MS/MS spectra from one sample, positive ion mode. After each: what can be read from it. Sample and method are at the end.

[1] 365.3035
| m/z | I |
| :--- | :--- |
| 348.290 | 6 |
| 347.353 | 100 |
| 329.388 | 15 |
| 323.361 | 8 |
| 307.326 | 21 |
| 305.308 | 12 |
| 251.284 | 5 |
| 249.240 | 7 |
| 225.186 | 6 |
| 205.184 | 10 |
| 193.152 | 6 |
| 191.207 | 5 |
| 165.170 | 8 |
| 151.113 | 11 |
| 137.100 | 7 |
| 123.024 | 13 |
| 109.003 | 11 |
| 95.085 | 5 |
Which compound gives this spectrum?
Low-mass fragments fit 151.113 C10H15O+, 95.085 C7H11+. It comes off at 1600 s.

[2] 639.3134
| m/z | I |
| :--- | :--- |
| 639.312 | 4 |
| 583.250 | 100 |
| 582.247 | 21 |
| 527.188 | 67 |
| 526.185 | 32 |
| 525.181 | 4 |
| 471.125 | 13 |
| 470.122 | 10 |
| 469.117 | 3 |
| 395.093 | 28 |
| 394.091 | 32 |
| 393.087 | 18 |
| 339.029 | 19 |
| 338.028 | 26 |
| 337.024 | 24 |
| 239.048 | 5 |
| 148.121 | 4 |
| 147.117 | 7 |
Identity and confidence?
Mass differences fit C4H8 to 583.250. Low-mass fragments fit 147.117 C11H15+. It comes off at 1346 s.

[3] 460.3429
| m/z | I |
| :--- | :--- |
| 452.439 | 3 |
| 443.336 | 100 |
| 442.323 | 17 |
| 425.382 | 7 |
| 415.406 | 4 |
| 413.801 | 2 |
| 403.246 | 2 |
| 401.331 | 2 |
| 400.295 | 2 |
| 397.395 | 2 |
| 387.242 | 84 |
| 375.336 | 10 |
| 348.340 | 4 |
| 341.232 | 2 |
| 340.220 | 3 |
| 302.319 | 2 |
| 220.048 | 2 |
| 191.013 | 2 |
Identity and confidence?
Best ion formula, uncertain: C28H46NO4+. A better scan would help confirm this. It comes off at 1478 s.

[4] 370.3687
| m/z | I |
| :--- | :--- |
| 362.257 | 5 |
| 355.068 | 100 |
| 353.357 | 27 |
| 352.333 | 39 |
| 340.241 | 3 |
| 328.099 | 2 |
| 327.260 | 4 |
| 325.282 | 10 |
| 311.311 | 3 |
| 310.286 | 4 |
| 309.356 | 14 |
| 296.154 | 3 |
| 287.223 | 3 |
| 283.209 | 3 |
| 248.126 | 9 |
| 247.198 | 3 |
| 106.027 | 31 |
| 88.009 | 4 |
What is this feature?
Best ion formula, uncertain: C23H48NO2+. Some main peaks are unassigned, so the spectrum may be mixed. It comes off at 1302 s.

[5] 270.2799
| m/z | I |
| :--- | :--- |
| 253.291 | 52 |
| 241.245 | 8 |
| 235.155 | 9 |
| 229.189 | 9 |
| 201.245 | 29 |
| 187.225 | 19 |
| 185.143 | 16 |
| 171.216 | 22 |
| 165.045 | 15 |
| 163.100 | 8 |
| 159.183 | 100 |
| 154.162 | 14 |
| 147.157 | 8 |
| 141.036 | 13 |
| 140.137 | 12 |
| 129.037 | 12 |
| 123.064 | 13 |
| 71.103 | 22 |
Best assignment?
Best ion formula, uncertain: C17H36NO+. Some main peaks are unassigned, so the spectrum may be mixed. It comes off at 1527 s.

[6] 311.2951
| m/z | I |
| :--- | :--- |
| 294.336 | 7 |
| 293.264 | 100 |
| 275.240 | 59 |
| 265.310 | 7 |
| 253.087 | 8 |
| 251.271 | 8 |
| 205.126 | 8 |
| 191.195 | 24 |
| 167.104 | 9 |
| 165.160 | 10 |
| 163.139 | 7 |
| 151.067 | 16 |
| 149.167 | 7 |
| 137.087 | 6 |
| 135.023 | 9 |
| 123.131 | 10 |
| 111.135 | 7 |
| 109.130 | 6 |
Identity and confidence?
Best ion formula, uncertain: C20H39O2+. Some main peaks are unassigned, so the spectrum may be mixed. It comes off at 1500 s.

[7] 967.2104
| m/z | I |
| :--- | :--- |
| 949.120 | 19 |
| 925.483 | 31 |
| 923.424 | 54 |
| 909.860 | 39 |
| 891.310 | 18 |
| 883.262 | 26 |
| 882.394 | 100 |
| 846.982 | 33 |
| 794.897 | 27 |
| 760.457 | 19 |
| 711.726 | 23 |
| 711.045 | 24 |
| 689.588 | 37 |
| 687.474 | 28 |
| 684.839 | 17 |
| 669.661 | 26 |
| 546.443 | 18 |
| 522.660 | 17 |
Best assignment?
Best ion formula, uncertain: C30H50N8O20P3S+. This ion alone may not settle the call. Some main peaks are unassigned, so the spectrum may be mixed. It comes off at 1532 s.

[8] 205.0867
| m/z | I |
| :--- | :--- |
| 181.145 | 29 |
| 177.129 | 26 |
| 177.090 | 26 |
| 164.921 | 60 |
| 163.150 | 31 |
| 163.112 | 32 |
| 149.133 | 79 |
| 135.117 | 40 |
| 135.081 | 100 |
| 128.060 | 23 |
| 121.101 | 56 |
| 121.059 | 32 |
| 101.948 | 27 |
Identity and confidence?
Best ion formula, uncertain: C12H13O3+. The call may need more than this one scan. It comes off at 1535 s.

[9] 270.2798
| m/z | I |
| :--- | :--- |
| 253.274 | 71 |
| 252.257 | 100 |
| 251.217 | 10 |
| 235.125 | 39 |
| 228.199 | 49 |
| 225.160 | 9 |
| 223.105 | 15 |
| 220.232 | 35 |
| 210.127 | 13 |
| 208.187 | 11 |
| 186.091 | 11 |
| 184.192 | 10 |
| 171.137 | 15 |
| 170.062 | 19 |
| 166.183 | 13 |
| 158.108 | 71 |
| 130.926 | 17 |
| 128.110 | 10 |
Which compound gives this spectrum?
Best ion formula, uncertain: C17H36NO+. Some main peaks are unassigned, so the spectrum may be mixed. It comes off at 1373 s.

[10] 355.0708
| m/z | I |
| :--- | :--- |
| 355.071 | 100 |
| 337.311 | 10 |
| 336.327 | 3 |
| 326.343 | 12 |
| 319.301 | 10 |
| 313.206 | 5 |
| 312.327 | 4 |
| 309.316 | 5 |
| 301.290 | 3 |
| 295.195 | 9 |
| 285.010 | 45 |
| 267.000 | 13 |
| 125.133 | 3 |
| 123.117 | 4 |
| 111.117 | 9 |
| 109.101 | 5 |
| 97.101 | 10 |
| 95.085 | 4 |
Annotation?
Reads as siloxane background ion. It comes off at 1438 s.

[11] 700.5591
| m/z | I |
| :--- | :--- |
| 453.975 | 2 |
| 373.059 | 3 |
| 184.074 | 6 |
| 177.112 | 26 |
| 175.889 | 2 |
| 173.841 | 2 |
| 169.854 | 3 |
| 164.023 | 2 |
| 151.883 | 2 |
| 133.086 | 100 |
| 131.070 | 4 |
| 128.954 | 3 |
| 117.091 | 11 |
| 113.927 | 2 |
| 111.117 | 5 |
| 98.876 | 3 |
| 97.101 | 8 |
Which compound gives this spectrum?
[M+NH4]+ of C36H74O11; a weak lead is CCCCCCCCCCCCCCCCOCCOCCOCCOCCOCCOCCOCCOCCOCCOCCO or something close to it. Likely class: Organooxygen compounds. It comes off at 1565 s.
Possible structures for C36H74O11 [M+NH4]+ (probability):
- CCCCCCCCCCCCCCCCOCCOCCOCCOCCOCCOCCOCCOCCOCCOCCO: 0.35
- not listed: 0.65
Peak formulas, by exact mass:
- 97.101 C7H13+
- 111.117 C8H15+
- 117.091 C6H13O2+
- 133.086 C6H13O3+
- 177.112 C8H17O4+

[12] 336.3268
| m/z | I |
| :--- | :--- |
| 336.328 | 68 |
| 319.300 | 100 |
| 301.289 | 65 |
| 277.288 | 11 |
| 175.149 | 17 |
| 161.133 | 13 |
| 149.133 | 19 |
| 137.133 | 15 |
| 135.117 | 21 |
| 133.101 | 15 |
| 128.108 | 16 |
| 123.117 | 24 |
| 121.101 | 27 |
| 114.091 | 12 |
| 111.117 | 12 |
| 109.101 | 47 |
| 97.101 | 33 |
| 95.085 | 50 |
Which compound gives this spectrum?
A weak lead: FA 22:2 amide, C22H41NO, [M+H]+. It comes off at 1445 s.
Peak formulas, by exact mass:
- 95.085 C7H11+
- 97.101 C7H13+
- 109.101 C8H13+
- 111.117 C8H15+
- 114.091 C6H12NO+
- 121.101 C9H13+
- 123.117 C9H15+
- 128.108 C7H14NO+
- 133.101 C10H13+
- 135.117 C10H15+
- 137.133 C10H17+ (C12H25NO lost)
- 149.133 C11H17+ (C11H25NO lost)
- 161.133 C12H17+ (C10H25NO lost)
- 175.149 C13H19+ (C9H23NO lost)
- 301.289 C22H37+ (H2O + NH3 lost)
- 319.300 C22H39O+ (NH3 lost)
- 336.328 C22H42NO+ precursor

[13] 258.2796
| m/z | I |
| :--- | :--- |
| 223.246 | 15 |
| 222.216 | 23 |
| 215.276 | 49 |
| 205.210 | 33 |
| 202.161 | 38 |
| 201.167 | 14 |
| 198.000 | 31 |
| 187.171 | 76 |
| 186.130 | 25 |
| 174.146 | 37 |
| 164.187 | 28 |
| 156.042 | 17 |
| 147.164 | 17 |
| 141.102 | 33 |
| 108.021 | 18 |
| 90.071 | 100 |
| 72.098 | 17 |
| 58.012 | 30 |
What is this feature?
Best ion formula, uncertain: C16H36NO+. Some main peaks are unassigned, so the spectrum may be mixed. It comes off at 1554 s.

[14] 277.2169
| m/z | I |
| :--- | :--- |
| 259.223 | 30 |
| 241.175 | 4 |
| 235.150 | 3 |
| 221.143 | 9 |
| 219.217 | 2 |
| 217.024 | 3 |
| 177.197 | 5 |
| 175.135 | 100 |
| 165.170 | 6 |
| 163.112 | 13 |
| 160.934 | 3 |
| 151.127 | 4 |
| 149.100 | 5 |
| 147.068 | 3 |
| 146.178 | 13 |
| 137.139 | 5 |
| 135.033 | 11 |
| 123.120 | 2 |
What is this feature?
The ion is C18H29O2+. A better scan would help confirm this. Some main peaks are unassigned, so the spectrum may be mixed. It comes off at 1322 s.

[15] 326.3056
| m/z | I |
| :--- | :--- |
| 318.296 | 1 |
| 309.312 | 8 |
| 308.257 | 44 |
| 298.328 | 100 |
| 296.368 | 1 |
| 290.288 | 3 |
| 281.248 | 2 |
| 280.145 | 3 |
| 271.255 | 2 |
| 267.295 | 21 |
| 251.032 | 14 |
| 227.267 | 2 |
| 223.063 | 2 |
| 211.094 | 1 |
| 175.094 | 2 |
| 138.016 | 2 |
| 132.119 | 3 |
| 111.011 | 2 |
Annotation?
Best ion formula, uncertain: C20H40NO2+. Some main peaks are unassigned, so the spectrum may be mixed. It comes off at 1535 s.

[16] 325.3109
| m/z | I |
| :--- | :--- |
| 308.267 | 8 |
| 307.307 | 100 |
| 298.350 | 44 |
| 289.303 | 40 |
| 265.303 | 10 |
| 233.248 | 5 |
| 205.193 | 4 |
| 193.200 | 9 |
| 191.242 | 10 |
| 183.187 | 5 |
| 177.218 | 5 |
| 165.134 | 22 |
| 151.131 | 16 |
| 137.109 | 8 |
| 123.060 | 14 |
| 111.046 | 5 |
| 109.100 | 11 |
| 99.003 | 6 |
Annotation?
Best ion formula, uncertain: C21H41O2+. A better scan would help confirm this. Some main peaks are unassigned, so the spectrum may be mixed. It comes off at 1303 s.

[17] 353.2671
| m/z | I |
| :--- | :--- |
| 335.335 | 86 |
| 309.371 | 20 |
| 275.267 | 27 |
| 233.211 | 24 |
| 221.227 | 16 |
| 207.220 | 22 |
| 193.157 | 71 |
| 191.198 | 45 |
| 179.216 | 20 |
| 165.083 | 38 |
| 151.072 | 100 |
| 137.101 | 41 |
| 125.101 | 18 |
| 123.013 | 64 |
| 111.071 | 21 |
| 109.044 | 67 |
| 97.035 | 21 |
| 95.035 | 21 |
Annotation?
Low-mass fragments fit 95.035 C3H3N4+. It comes off at 1467 s.

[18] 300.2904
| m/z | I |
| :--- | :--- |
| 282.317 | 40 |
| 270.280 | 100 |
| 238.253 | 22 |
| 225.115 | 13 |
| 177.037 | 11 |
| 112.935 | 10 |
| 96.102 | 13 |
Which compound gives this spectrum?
The ion is C18H38NO2+. It comes off at 1664 s.
Peak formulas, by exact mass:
- 238.253 C16H32N+ (C2H6O2 lost)
- 270.280 C17H36NO+ (CH2O lost)

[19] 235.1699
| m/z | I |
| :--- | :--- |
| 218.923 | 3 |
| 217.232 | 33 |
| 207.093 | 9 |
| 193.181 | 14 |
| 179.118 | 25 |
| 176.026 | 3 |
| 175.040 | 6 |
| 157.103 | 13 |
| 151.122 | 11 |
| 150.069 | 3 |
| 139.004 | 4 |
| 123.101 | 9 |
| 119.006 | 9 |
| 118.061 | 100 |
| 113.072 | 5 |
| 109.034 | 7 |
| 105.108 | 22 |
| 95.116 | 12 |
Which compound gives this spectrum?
Best ion formula, uncertain: C15H23O2+. A better scan would help confirm this. Some main peaks are unassigned, so the spectrum may be mixed. It comes off at 1480 s.

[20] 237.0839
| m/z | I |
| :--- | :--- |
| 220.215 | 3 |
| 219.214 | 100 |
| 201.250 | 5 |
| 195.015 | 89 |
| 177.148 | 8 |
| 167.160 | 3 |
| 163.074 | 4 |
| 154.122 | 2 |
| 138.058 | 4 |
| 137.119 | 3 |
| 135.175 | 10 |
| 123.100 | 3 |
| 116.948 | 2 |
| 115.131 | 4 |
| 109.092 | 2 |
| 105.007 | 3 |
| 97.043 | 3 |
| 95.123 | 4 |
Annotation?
Likely calcium adduct ion: CaC8H21O3S+. A better scan would help confirm this. It comes off at 1341 s.

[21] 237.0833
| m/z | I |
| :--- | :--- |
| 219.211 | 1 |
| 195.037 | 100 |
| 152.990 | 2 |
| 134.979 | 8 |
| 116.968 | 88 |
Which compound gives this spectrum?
Likely calcium adduct ion: CaC8H21O3S+. It comes off at 1508 s.

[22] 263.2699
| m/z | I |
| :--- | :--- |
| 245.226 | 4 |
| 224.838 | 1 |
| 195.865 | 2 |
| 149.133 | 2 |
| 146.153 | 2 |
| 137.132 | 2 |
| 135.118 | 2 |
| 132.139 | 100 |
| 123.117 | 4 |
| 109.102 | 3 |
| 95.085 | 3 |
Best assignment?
Best ion formula, uncertain: C14H35N2O2+. It comes off at 1471 s.
Peak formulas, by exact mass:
- 132.139 C7H18NO+ (C7H17NO lost)

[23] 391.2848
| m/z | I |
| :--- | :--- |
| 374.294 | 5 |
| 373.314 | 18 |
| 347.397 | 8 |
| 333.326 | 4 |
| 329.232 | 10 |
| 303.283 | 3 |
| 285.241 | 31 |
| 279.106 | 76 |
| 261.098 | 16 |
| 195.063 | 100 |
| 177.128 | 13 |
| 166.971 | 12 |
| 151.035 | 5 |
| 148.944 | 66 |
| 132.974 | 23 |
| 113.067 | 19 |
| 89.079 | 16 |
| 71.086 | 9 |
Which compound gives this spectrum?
Best ion formula, uncertain: C24H39O4+. Some main peaks are unassigned, so the spectrum may be mixed. It comes off at 1450 s.

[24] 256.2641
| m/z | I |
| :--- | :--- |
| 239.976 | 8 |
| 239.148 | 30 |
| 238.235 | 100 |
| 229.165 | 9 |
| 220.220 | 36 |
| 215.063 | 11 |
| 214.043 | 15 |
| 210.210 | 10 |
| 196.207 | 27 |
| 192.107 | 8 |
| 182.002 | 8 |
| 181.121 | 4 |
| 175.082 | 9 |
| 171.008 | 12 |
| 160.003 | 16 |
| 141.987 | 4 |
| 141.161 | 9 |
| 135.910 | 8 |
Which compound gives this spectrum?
Best ion formula, uncertain: C16H34NO+. Some main peaks are unassigned, so the spectrum may be mixed. It comes off at 1494 s.

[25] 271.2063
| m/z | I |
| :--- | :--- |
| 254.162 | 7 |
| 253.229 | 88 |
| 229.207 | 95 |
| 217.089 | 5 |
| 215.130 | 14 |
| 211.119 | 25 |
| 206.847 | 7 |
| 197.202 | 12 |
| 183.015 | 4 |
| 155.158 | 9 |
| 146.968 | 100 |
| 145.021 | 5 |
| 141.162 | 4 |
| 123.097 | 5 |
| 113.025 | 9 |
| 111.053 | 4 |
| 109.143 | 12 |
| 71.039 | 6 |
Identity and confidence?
The ion is C19H27O+. A better scan would help confirm this. Some main peaks are unassigned, so the spectrum may be mixed. It comes off at 1316 s.

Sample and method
Organism or sample type: Homo sapiens
Instrument: LTQ Orbitrap Velos
Study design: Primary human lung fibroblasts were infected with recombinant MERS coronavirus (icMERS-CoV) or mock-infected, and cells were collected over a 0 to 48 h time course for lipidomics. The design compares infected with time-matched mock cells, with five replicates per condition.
This injection: material: primary lung fibroblasts; treatment: mock infection (no virus); time: 12 h; method: lipidomics LC-MS/MS, positive mode, HSS T3, LTQ Orbitrap Velos
Data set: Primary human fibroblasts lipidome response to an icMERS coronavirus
